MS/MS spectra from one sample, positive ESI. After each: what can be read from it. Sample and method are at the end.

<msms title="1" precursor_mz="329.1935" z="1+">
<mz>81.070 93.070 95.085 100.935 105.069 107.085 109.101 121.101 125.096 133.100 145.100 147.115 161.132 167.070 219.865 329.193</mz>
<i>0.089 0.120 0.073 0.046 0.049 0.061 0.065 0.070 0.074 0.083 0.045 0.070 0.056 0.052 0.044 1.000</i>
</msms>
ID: Tentative composition C13H25N6O4+. This spectrum alone may not be enough to confirm it. RT = 10.7 min.
Chance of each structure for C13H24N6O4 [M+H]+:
- H-Gly-Pro-Arg-OH, NCC(=O)N1CCCC1C(=O)NC(CCCN=C(N)N)C(=O)O 0.41
- other 0.59
Peaks:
- m/z 81.070 C6H9+
- m/z 93.070 C7H9+
- m/z 95.085 C7H11+
- m/z 105.069 C8H9+
- m/z 107.085 C8H11+
- m/z 109.101 C8H13+
- m/z 121.101 C9H13+
- m/z 125.096 C8H13O+
- m/z 167.070 C9H11O3+
- m/z 329.193 C13H25N6O4+ (precursor)

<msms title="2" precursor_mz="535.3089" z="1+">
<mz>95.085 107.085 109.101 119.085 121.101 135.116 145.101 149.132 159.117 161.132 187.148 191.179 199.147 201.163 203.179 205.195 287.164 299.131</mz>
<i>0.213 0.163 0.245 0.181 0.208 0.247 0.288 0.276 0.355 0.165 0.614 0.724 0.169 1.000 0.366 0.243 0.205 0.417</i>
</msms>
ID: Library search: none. No confident formula. By mass alone: 161.132 C12H17+, 159.117 C12H15+, 149.132 C11H17+, 145.101 C11H13+, 135.116 C10H15+, 121.101 C9H13+, 119.085 C9H11+, 109.101 C8H13+, 107.085 C8H11+, 95.085 C7H11+. RT = 10.7 min

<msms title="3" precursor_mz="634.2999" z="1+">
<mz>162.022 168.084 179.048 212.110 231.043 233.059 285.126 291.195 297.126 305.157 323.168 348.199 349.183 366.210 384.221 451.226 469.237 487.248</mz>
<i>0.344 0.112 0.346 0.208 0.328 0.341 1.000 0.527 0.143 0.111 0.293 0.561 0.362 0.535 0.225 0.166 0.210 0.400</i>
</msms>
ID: C28H48N3O11S+; most likely C28H47N3O11S as [M+H]+. No structure assigned. RT = 10.6 min.
Chance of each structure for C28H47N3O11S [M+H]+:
- CCCCCC(O)C=CC1C(SCC(NC(=O)CCC(N)C(=O)O)C(=O)NCC(=O)O)CC(O)C1CC(O)CCC(=O)O (in silico) 0.15
- other 0.85
Peaks:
- m/z 162.022 C5H8NO3S+
- m/z 168.084 C9H14NS+
- m/z 212.110 C11H18NOS+
- m/z 291.195 C18H27O3+
- m/z 384.221 C16H34NO9+
- m/z 451.226 C19H35N2O10+
- m/z 469.237 C19H37N2O11+
- m/z 487.248 C26H37N3O4S+•

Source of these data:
Source: Sorghum bicolor
MS platform: Orbitrap Fusion
Material: root
Strain: accession PI29
Method: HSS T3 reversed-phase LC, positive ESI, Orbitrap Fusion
Study: Sorghum Root Metabolomics
Accession: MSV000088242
